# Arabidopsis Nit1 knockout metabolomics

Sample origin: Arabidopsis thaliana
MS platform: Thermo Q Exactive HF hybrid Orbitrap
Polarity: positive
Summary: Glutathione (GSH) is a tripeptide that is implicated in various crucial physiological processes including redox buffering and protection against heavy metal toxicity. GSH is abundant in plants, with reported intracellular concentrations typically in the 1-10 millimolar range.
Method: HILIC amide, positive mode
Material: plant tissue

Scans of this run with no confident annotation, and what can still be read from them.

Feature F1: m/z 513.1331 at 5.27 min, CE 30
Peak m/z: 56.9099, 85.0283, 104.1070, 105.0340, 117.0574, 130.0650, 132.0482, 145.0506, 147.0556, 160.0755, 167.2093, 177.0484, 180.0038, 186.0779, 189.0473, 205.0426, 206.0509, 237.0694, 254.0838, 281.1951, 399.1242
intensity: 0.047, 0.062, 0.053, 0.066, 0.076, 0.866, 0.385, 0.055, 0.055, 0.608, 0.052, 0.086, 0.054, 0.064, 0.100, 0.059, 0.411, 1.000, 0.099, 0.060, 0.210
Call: Low-mass fragments fit 160.0755 C10H10NO+, 145.0506 C7H5N4+, 130.0650 C9H8N+, 104.1070 C5H14NO+, 85.0283 C4H5O2+. Possible markers: 130.0650 (indole methylene).

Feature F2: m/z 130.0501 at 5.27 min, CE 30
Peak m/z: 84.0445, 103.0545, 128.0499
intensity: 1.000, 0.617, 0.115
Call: Losses from the precursor: CH2O2 to 84.0445. C5H8NO3+; most likely C5H7NO3 as [M+H]+. No structure assigned. The spectrum may be mixed.
Candidates for C5H7NO3 [M+H]+, with the chance of each: 0.12 Pyroglutamic acid, O=C1CCC(C(=O)O)N1; 0.88 not listed

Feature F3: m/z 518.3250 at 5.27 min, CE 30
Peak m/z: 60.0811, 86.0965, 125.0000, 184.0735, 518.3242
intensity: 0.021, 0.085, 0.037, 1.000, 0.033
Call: C26H49NO7P+; most likely C26H48NO7P as [M+H]+. No structure assigned. Likely class: Glycerophospholipids.

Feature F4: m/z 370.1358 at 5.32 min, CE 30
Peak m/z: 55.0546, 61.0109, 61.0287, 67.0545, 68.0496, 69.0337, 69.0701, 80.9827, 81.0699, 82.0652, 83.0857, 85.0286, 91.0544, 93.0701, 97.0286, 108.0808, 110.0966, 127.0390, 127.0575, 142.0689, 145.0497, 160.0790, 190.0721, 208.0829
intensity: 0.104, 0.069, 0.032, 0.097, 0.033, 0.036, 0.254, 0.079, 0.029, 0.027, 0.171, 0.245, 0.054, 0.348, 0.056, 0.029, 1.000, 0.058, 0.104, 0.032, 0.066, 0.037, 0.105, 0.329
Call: Losses from the precursor: C6H10O5 to 208.0829, C6H12O6 to 190.0721. Tentatively desulfoglucolesquerellin, CSCCCCCCC(=NO)SC1OC(CO)C(O)C(O)C1O (C14H27NO6S2, [M+H]+). Likely class: Organooxygen compounds.
Candidates for C14H27NO6S2 [M+H]+, with the chance of each: 0.60 desulfoglucolesquerellin, CSCCCCCCC(=NO)SC1OC(CO)C(O)C(O)C1O; 0.40 not listed

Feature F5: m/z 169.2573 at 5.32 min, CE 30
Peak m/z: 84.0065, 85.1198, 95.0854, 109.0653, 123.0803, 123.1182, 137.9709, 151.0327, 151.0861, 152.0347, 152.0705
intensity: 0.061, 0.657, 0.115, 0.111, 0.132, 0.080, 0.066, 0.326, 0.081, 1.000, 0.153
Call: Unassigned.

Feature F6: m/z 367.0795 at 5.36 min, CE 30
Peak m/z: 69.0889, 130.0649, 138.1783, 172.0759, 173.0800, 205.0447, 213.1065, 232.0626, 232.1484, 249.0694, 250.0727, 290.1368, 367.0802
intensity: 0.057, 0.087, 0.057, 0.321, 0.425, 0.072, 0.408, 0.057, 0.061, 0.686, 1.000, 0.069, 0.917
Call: The ion is C15H20KO8+. This ion alone may not settle the call. Some main peaks are unassigned, so the spectrum may be mixed.

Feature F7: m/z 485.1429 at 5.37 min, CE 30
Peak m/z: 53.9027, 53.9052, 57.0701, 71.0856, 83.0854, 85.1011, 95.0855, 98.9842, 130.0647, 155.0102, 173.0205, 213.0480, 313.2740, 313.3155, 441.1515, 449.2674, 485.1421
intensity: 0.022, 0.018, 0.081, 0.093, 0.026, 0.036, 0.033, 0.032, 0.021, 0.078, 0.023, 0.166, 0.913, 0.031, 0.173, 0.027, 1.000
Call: The ion is C23H26NaO10+. This scan alone may not settle the call.

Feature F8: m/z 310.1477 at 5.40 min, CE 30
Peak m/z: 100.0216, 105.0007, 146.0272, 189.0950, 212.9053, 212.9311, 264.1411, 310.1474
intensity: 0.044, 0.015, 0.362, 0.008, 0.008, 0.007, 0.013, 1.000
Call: C16H24NO3S+; most likely C16H23NO3S as [M+H]+. No structure assigned. This scan alone may not settle the call.
Candidates for C16H23NO3S [M+H]+, with the chance of each: 0.15 CCC(C)(C)c1ccc(OCC2NC(C(=O)O)CS2)cc1; 0.04 Cc1ccc(C(C)(C)C)c(OCC2NC(C(=O)O)CS2)c1; 0.81 not listed

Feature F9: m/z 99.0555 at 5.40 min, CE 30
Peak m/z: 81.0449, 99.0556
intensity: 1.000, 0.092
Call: Losses from the precursor: H2O to 81.0449. [M+H]+ of C4H6N2O, probably 1H-imidazol-5-ylmethanol, OCc1cnc[nH]1.
Candidates for C4H6N2O [M+H]+, with the chance of each: 0.75 1H-imidazol-5-ylmethanol, OCc1cnc[nH]1; 0.05 2H-imidazol-2-ylmethanol, OCC1N=CC=N1; 0.05 4H-pyrazol-3-ylmethanol, OCC1=NN=CC1; 0.15 not listed

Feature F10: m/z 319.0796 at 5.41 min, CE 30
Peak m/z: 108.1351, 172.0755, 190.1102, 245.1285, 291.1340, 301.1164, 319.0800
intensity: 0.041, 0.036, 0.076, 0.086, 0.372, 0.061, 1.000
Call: The ion is C11H20KO8+. This ion alone may not settle the call.

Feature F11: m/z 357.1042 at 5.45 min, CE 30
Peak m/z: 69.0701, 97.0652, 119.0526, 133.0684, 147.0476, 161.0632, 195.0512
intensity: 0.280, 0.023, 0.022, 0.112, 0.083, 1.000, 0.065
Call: Low-mass fragments fit 69.0701 C5H9+. Formula candidates: C13H25O7S2+, score 0.13.

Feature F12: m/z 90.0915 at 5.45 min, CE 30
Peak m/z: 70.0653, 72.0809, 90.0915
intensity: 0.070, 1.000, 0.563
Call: Losses from the precursor: H2O to 72.0809. [M+H]+ of C4H11NO, probably Dimethylethanolamine, CN(C)CCO.
Candidates for C4H11NO [M+H]+, with the chance of each: 0.77 Dimethylethanolamine, CN(C)CCO; 0.23 not listed

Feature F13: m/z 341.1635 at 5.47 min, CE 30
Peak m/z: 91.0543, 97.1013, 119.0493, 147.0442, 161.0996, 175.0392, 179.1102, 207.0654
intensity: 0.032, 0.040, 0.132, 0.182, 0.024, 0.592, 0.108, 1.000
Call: Formula candidates: C16H26N2O4P+, score 0.13. The spectrum may be mixed.

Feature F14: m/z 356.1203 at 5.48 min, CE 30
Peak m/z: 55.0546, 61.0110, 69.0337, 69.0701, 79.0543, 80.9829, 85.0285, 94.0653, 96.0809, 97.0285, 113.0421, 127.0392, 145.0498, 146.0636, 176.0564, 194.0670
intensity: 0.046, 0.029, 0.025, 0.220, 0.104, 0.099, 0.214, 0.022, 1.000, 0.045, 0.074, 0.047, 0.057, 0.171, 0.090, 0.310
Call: Losses from the precursor: C6H10O5 to 194.0670. [M+H]+ of C13H25NO6S2, probably 5-Methylthiopentyldesulfoglucosinolate, CSCCCCCC(=NO)SC1OC(CO)C(O)C(O)C1O.
Candidates for C13H25NO6S2 [M+H]+, with the chance of each: 0.70 5-Methylthiopentyldesulfoglucosinolate, CSCCCCCC(=NO)SC1OC(CO)C(O)C(O)C1O; 0.04 C[S+]([O-])CCCCCC(=N)SC1OC(CO)C(O)C(O)C1O; 0.26 not listed

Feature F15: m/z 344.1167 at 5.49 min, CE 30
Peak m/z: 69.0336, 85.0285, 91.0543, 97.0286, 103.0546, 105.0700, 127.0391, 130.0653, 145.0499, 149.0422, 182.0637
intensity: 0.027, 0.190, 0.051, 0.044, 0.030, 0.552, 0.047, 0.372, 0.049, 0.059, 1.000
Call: Losses from the precursor: C6H10O5 to 182.0637. [M+H]+ of C15H21NO6S, probably Desulfogluconasturtiin, OCC1OC(SC(CCc2ccccc2)=NO)C(O)C(O)C1O.
Candidates for C15H21NO6S [M+H]+, with the chance of each: 0.74 Desulfogluconasturtiin, OCC1OC(SC(CCc2ccccc2)=NO)C(O)C(O)C1O; 0.26 not listed

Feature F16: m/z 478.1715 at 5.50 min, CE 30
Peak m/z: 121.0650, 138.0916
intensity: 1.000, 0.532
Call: Ion formula probably C23H28NO10+.
